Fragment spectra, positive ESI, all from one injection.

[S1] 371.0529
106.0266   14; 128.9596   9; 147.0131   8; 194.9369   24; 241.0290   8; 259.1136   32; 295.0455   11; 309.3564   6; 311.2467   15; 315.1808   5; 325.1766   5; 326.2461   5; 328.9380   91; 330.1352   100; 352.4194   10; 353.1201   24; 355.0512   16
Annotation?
Reads as metal adduct ion. A better scan would help confirm this. It comes off at 16.8 min.

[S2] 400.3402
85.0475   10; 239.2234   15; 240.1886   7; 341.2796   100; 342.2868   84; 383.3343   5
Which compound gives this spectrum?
Tentative composition C23H46NO4+. A better scan would help confirm this. Much of the strong signal is not assigned to this ion. It comes off at 17.1 min.

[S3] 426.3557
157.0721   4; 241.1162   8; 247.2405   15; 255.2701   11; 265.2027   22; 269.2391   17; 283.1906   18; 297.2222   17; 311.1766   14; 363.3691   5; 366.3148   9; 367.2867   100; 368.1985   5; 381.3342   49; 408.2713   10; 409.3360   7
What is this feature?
Tentative composition C25H48NO4+. It comes off at 17.1 min.

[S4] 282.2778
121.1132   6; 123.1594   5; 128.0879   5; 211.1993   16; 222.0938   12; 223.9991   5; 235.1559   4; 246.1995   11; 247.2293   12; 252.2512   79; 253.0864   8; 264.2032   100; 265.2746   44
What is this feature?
Tentative composition C18H36NO+. Much of the strong signal is not assigned to this ion. It comes off at 17.2 min.

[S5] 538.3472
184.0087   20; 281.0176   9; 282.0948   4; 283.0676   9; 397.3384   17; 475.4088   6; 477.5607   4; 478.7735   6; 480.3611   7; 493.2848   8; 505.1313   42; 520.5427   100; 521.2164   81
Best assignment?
Tentative composition C26H53NO8P+. Much of the strong signal is not assigned to this ion. It comes off at 17.2 min.

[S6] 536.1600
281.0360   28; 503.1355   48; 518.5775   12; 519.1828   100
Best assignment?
Reads as siloxane background ion. A better scan would help confirm this. It comes off at 17.2 min.

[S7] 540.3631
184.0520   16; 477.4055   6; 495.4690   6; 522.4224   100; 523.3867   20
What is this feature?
The ion is C26H55NO8P+. A better scan would help confirm this. Much of the strong signal is not assigned to this ion. It comes off at 17.3 min.

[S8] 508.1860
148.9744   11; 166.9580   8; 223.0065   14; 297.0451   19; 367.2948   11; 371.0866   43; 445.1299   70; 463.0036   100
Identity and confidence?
Reads as siloxane background ion. A better scan would help confirm this. It comes off at 17.5 min.

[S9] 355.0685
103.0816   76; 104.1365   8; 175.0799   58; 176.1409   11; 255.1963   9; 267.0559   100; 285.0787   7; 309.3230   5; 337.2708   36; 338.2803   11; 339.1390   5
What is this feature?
Reads as siloxane background ion. A better scan would help confirm this. It comes off at 17.6 min.

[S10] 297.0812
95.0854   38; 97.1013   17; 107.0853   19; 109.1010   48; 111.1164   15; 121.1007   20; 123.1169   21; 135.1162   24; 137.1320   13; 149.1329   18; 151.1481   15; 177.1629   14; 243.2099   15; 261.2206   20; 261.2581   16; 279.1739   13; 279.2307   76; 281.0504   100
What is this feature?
Reads as siloxane background ion. A better scan would help confirm this. It comes off at 17.7 min.

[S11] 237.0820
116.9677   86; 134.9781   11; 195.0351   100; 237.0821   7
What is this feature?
Likely calcium adduct ion: CaC8H21O3S+. It comes off at 17.8 min.

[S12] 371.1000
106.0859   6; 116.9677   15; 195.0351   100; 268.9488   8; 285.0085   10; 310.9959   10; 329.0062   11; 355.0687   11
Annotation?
Reads as siloxane background ion. A better scan would help confirm this. It comes off at 17.9 min.

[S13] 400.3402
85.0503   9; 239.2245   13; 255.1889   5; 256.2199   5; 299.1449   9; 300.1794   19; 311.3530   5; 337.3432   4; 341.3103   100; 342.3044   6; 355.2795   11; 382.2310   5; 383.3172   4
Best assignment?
Tentative composition C23H46NO4+. A better scan would help confirm this. Much of the strong signal is not assigned to this ion. It comes off at 17.9 min.

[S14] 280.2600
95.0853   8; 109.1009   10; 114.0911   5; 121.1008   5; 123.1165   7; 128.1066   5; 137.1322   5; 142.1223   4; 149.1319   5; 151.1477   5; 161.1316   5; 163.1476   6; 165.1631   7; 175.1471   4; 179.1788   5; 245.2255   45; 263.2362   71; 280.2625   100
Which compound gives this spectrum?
Tentative composition C18H34NO+. It comes off at 18.0 min.
Peak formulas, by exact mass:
  95.0853: C7H11+
  109.1009: C8H13+
  114.0911: C6H12NO+
  121.1008: C9H13+
  123.1165: C9H15+
  128.1066: C7H14NO+
  137.1322: C10H17+
  142.1223: C8H16NO+
  149.1319: C11H17+
  151.1477: C11H19+
  163.1476: C12H19+
  165.1631: C12H21+
  179.1788: C13H23+
  245.2255: C18H29+ loss of H2O + NH3
  263.2362: C18H31O+ loss of NH3
  280.2625: precursor

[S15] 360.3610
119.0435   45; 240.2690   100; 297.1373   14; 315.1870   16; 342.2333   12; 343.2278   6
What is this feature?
The ion is C25H46N+. It comes off at 18.1 min.

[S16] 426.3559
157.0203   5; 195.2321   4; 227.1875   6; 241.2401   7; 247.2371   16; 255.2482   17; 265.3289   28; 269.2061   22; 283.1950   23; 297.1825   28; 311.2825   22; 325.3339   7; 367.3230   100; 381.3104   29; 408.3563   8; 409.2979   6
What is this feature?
Tentative composition C25H48NO4+. A better scan would help confirm this. It comes off at 18.2 min.

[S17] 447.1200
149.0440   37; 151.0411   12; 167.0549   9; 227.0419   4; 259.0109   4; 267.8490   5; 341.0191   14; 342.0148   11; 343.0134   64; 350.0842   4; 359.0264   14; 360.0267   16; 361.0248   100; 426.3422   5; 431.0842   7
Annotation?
Ranked ion formulas (unconfirmed): C21H23N2O7S+, score 0.39. It comes off at 18.3 min.

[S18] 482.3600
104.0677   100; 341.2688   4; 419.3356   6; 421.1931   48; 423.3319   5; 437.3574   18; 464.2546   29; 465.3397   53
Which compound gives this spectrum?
The ion is C24H53NO6P+. A better scan would help confirm this. It comes off at 18.4 min.

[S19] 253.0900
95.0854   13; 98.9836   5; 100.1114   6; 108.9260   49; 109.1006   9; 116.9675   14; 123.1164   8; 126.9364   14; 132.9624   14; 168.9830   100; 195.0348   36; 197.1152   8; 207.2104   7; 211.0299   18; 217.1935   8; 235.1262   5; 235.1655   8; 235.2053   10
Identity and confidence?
Small ions: 123.1164 C9H15+, 109.1006 C8H13+, 95.0854 C7H11+. It comes off at 18.4 min.

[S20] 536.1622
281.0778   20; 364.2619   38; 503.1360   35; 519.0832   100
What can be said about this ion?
Reads as siloxane background ion. A better scan would help confirm this. It comes off at 18.5 min.

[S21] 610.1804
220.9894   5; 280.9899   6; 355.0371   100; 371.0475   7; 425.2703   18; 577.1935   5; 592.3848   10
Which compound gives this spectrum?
Reads as siloxane background ion. A better scan would help confirm this. It comes off at 18.5 min.

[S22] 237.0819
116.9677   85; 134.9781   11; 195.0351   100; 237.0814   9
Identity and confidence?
Likely calcium adduct ion: CaC8H21O3S+. It comes off at 18.9 min.

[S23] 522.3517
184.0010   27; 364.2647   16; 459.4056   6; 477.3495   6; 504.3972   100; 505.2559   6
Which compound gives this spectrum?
Tentative composition C26H53NO7P+. A better scan would help confirm this. Much of the strong signal is not assigned to this ion. It comes off at 18.9 min.

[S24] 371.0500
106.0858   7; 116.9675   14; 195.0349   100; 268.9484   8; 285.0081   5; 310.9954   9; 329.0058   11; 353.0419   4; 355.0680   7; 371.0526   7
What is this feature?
Reads as metal adduct ion. A better scan would help confirm this. It comes off at 19.0 min.

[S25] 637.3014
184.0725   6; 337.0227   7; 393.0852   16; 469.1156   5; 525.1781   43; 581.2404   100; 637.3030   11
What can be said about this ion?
Mass differences fit C4H8 to 581.2404. Ranked ion formulas (unconfirmed): C27H50NaO15+, score 0.24. It comes off at 19.0 min.

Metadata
Source: Mus musculus
Instrument: LTQ Orbitrap Velos
Method: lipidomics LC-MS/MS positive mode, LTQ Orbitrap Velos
Treatment: mock infection (PBS)
Time: 1 days
Material: lung
Dataset: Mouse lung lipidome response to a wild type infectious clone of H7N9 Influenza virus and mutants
Keywords: omics, lipidomics, H7N9
Accession: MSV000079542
